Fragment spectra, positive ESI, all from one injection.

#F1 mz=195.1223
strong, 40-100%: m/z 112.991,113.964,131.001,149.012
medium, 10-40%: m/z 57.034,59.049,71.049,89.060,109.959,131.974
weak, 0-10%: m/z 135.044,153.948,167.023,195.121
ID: Tentative composition C8H19O5+. Some main peaks are unassigned, so the spectrum may be mixed. Elutes at 2.5 min.

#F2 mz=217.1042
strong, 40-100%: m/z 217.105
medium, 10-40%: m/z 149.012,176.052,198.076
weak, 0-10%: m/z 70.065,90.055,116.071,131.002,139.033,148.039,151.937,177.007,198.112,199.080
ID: Fragments with one fitting formula: 70.065 C4H8N+. No confident formula. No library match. Elutes at 2.5 min.

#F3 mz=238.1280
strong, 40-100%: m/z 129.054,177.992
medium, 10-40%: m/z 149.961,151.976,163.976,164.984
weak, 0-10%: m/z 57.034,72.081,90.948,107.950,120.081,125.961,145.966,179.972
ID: Fragments with one fitting formula: 120.081 C8H10N+, 72.081 C4H10N+, 57.034 C3H5O+. No confident formula. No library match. Elutes at 2.4 min.

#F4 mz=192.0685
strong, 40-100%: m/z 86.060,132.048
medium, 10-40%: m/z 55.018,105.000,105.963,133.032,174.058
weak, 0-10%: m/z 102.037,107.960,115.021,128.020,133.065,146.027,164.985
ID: [M+H]+ of C7H13NO3S, probably 3-(2-acetamidoethylsulfanyl)propanoic acid, CC(=O)NCCSCCC(=O)O. Class: Carboxylic acids and derivatives. Confidence 0.71. Elutes at 2.5 min.
Ranked candidates for C7H13NO3S [M+H]+: 3-(2-acetamidoethylsulfanyl)propanoic acid, CC(=O)NCCSCCC(=O)O (0.71) | other (0.29)
Peak formulas, by exact mass: 55.018 C3H3O+ | 86.060 C4H8NO+ (piece *CCNC(C)=O) | 102.037 C4H8NS+ (C3H6O3 lost) | 105.000 C3H5O2S+ (C4H9NO lost) | 115.021 C5H7OS+ (C2H7NO2 lost) | 132.048 C5H10NOS+ (piece *CSCCNC(C)=O) | 133.032 C5H9O2S+ (piece *CCSCCC(=O)O) | 146.027 C5H8NO2S+ (C2H6O lost) | 174.058 C7H12NO2S+ (H2O lost)

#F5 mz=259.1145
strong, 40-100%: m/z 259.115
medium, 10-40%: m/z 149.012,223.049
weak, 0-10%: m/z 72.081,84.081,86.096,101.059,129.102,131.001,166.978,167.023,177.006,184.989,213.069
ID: Fragments with one fitting formula: 129.102 C6H13N2O+, 101.059 C5H9O2+, 86.096 C5H12N+, 84.081 C5H10N+. No confident formula. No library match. Elutes at 2.4 min.

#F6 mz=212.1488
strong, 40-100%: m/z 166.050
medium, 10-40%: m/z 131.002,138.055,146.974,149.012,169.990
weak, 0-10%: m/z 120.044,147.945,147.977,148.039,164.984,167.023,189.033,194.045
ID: Tentative composition C8H22NO5+. This ion alone may not settle the call. Some main peaks are unassigned, so the spectrum may be mixed. Elutes at 2.6 min.

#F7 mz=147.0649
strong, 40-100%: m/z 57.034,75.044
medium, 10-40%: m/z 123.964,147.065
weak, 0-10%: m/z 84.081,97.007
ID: Likely formula C6H10O4 ([M+H]+, ion C6H11O4+). Confidence 0.73. Elutes at 2.5 min.
Ranked candidates for C6H10O4 [M+H]+: 2-oxopropyl 2-hydroxypropanoate, CC(=O)COC(=O)C(C)O (0.05) | propanoyl propaneperoxoate, CCC(=O)OOC(=O)CC (0.04) | 3-oxopropyl 3-hydroxypropanoate, O=CCCOC(=O)CCO (0.04) | 3-oxopropyl 2-hydroxypropanoate, CC(O)C(=O)OCCC=O (0.03) | other (0.84)
Peak formulas, by exact mass: 57.034 C3H5O+ (C3H6O3 lost) | 75.044 C3H7O2+ (C3H4O2 lost) | 147.065 C6H11O4+ (precursor)

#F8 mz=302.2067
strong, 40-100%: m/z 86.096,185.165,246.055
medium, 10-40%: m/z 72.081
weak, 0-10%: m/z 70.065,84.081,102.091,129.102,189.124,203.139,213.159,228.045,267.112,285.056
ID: [M+H]+ of C14H27N3O4; a weak lead is Ile-Val-Ala, CCC(C)C(N)C(=O)NC(C(=O)NC(C)C(=O)O)C(C)C or something close to it. Confidence 0.50. Elutes at 2.5 min.
Ranked candidates for C14H27N3O4 [M+H]+: Ile-Val-Ala, CCC(C)C(N)C(=O)NC(C(=O)NC(C)C(=O)O)C(C)C (0.24) | Val-Ile-Ala, CCC(C)C(NC(=O)C(N)C(C)C)C(=O)NC(C)C(=O)O (0.04) | Leu-Val-Ala, CC(C)CC(N)C(=O)NC(C(=O)NC(C)C(=O)O)C(C)C (0.03) | other (0.69)
Peak formulas, by exact mass: 70.065 C4H8N+ | 72.081 C4H10N+ | 84.081 C5H10N+ | 86.096 C5H12N+ | 102.091 C5H12NO+ | 129.102 C6H13N2O+ | 185.165 C10H21N2O+ | 189.124 C8H17N2O3+ | 203.139 C9H19N2O3+ (C5H9NO lost) | 213.159 C11H21N2O2+ (C3H7NO2 lost)

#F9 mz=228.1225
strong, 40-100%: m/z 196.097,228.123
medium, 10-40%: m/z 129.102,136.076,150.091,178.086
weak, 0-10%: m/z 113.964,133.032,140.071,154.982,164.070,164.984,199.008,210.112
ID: Likely formula C11H17NO4 ([M+H]+, ion C11H18NO4+). This scan alone may not settle the call. Confidence 0.74. Elutes at 2.4 min.
Peak formulas, by exact mass: 136.076 C8H10NO+ (C3H8O3 lost) | 140.071 C7H10NO2+ (C4H8O2 lost) | 150.091 C9H12NO+ (C2H6O3 lost) | 164.070 C9H10NO2+ (C2H8O2 lost) | 178.086 C10H12NO2+ (CH6O2 lost) | 196.097 C10H14NO3+ (CH4O lost) | 210.112 C11H16NO3+ (H2O lost) | 228.123 C11H18NO4+ (precursor)

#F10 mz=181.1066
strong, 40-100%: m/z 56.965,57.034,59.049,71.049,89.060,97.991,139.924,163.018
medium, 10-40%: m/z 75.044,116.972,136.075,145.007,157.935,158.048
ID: Likely formula C7H16O5 ([M+H]+, ion C7H17O5+). Some main peaks are unassigned, so the spectrum may be mixed. Elutes at 2.6 min.

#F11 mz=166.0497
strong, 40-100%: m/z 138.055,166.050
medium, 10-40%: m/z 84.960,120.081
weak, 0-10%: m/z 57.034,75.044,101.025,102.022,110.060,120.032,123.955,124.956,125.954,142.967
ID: Likely formula C8H7NO3 ([M+H]+, ion C8H8NO3+). This scan alone may not settle the call. Confidence 0.87. Elutes at 2.5 min.
Ranked candidates for C8H7NO3 [M+H]+: N-(1,3-benzodioxol-5-yl)formamide, O=CNc1ccc2c(c1)OCO2 (0.08) | 3-oxo-1,4-dihydropyrrolo[2,1-c][1,4]oxazine-6-carbaldehyde, O=Cc1ccc2n1CC(=O)OC2 (0.03) | 6-amino-1,3-benzodioxole-5-carbaldehyde, Nc1cc2c(cc1C=O)OCO2 (0.03) | other (0.86)
Peak formulas, by exact mass: 138.055 C7H8NO2+ (CO lost) | 166.050 C8H8NO3+ (precursor)

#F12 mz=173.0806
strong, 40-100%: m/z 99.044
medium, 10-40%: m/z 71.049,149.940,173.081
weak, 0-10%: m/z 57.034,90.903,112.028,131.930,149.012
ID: Tentative composition C8H13O4+. Confidence 0.69. Elutes at 2.6 min.
Peak formulas, by exact mass: 57.034 C3H5O+ | 71.049 C4H7O+ | 99.044 C5H7O2+ (C3H6O2 lost) | 173.081 C8H13O4+ (precursor)

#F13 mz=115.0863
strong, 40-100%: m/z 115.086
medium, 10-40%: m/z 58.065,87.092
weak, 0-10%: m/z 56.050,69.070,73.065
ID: Tentatively 1,3-Dimethyl-2-imidazolidinone, CN1CCN(C)C1=O (C5H10N2O, [M+H]+). Confidence 0.67. Elutes at 2.6 min.
Ranked candidates for C5H10N2O [M+H]+: 1,3-Dimethyl-2-imidazolidinone, CN1CCN(C)C1=O (0.67) | 1-methylpiperazin-2-one, CN1CCNCC1=O (0.07) | other (0.26)
Peak formulas, by exact mass: 56.050 C3H6N+ (C2H5NO lost) | 58.065 C3H8N+ (C2H3NO lost) | 73.065 C4H9O+ (CH2N2 lost) | 87.092 C4H11N2+ (CO lost) | 115.086 C5H11N2O+ (precursor)

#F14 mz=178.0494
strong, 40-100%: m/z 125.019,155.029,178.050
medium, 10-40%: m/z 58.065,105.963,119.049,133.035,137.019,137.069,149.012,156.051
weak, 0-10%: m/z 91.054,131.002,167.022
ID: Tentative composition C9H8NO3+. May be an in-source fragment. Elutes at 2.4 min.

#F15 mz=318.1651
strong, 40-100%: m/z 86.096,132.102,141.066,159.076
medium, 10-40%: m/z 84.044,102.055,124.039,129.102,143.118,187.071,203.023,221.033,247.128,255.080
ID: [M+H]+ of C13H23N3O6; a weak lead is Gly-Glu-Leu, CC(C)CC(NC(=O)C(CCC(=O)O)NC(=O)CN)C(=O)O or something close to it. Class: Carboxylic acids and derivatives. Confidence 0.51. Elutes at 2.6 min.
Ranked candidates for C13H23N3O6 [M+H]+: Gly-Glu-Leu, CC(C)CC(NC(=O)C(CCC(=O)O)NC(=O)CN)C(=O)O (0.33) | Gly-Glu-Ile, CCC(C)C(NC(=O)C(CCC(=O)O)NC(=O)CN)C(=O)O (0.09) | other (0.58)
Peak formulas, by exact mass: 84.044 C4H6NO+ | 86.096 C5H12N+ | 102.055 C4H8NO2+ | 124.039 C6H6NO2+ | 129.102 C6H13N2O+ | 132.102 C6H14NO2+ | 141.066 C6H9N2O2+ | 143.118 C7H15N2O+ | 159.076 C6H11N2O3+ | 187.071 C7H11N2O4+ | 247.128 C10H19N2O5+ (C3H5NO lost)

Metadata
Species: Mandrillus sphinx
Acquired on: Q Exactive
Material: feces
Method: LC-MS/MS, Q Exactive, DDA
Extract: 50% methanol
Data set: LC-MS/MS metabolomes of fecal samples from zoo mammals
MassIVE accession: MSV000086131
